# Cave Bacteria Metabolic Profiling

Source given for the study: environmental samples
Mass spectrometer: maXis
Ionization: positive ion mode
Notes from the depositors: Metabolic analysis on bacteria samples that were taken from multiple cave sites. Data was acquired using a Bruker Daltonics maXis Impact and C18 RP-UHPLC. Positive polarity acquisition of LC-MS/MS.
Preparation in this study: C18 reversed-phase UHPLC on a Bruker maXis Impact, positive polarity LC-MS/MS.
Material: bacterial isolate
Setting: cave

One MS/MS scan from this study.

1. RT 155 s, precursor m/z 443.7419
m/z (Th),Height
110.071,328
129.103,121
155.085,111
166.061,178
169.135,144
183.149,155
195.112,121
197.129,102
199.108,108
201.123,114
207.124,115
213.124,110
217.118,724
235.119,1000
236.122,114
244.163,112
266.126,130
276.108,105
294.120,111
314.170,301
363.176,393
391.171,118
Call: Formula: undetermined. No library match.
